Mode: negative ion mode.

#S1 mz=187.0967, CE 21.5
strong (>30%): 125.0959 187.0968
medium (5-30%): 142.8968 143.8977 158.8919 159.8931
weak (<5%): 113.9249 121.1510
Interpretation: Reads as inorganic or metal-containing ion. This scan alone may not settle the call. Confidence 0.78. Elutes at 1018 s.

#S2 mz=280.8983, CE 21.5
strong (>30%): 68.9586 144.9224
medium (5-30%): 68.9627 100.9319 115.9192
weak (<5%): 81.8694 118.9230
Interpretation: Reads as inorganic or metal-containing ion. Confidence 0.80. Elutes at 1019 s.

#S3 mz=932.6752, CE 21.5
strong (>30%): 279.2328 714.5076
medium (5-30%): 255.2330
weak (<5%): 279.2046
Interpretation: Tentative composition C54H95NO9P-. Confidence 0.60. Elutes at 1020 s.
Fragment ions: 255.2330 C16H31O2-; 279.2328 C18H31O2-; 714.5076 C39H73NO8P-

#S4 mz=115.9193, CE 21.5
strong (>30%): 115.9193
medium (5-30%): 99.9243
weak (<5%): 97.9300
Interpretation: Reads as inorganic or metal-containing ion. This scan alone may not settle the call. Confidence 0.78. Elutes at 1020 s.

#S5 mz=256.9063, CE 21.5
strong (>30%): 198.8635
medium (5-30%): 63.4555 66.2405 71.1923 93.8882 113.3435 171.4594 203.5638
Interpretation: Reads as inorganic or metal-containing ion. This scan alone may not settle the call. Confidence 0.78. Elutes at 1020 s.

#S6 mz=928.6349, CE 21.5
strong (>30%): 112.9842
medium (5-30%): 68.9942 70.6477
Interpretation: Tentative composition C48H91NNaO14-. Another ion of the same compound would help confirm this. Elutes at 1022 s.

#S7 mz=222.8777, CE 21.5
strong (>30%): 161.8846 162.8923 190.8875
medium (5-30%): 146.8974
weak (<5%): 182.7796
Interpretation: Reads as inorganic or metal-containing ion. Confidence 0.80. Elutes at 1023 s.

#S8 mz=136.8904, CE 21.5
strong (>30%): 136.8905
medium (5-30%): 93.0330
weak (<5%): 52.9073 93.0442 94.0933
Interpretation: Reads as inorganic or metal-containing ion. This scan alone may not settle the call. Confidence 0.78. Elutes at 1023 s.

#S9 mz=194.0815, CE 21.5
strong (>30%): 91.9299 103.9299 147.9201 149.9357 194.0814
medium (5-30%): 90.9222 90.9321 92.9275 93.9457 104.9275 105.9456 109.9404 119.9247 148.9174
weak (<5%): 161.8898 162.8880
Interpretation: Reads as inorganic or metal-containing ion. Confidence 0.80. The spectrum may be mixed. Elutes at 1025 s.

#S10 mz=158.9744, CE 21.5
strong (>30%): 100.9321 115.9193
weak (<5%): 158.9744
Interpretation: Reads as inorganic or metal-containing ion. Confidence 0.80. Elutes at 1026 s.

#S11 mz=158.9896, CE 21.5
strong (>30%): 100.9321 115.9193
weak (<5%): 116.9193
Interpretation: Reads as inorganic or metal-containing ion. Confidence 0.80. The spectrum may be mixed. Elutes at 1026 s.

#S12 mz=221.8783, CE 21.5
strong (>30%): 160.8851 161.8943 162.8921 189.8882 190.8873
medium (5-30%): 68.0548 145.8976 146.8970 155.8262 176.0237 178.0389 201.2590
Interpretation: Reads as inorganic or metal-containing ion. Confidence 0.80. Elutes at 1026 s.

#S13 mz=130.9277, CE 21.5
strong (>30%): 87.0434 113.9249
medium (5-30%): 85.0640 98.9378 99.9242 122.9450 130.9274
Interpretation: Reads as inorganic or metal-containing ion. Confidence 0.80. The spectrum may be mixed. Elutes at 1027 s.

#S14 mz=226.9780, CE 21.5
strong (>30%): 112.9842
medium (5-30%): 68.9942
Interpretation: Reads as inorganic or metal-containing ion. This scan alone may not settle the call. Confidence 0.78. Elutes at 1029 s.

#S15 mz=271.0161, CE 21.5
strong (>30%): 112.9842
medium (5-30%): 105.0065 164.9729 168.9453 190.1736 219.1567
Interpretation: Reads as inorganic or metal-containing ion. Confidence 0.65. Elutes at 1029 s.

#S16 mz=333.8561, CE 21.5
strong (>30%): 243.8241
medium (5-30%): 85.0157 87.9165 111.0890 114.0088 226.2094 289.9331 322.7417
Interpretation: Reads as inorganic or metal-containing ion. Confidence 0.65. Elutes at 1029 s.

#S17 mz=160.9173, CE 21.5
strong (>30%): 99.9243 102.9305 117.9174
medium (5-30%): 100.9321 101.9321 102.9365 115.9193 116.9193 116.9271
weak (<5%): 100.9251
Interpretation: Reads as inorganic or metal-containing ion. Confidence 0.80. The spectrum may be mixed. Elutes at 1030 s.

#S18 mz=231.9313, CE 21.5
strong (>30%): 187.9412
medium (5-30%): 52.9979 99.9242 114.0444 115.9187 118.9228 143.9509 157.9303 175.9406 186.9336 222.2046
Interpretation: Reads as inorganic or metal-containing ion. Confidence 0.80. Elutes at 1030 s.

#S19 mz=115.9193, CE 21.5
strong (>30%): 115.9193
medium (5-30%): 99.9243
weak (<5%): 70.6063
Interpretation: Reads as inorganic or metal-containing ion. This scan alone may not settle the call. Confidence 0.78. Elutes at 1030 s.

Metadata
Organism or sample type: Solanum lycopersicum
Instrument: Thermo Q Exactive Plus Orbitrap
This injection: method: C30 reversed phase, negative mode; strain: Moneymaker; extract: isopropanol/chloroform/methanol lipid extraction; treatment: hypoxia (48 h waterlogging); material: roots; chromatography: Reversed phase; Thermo Accucore C30 (150 x 2.1mm,2.6um)
Project: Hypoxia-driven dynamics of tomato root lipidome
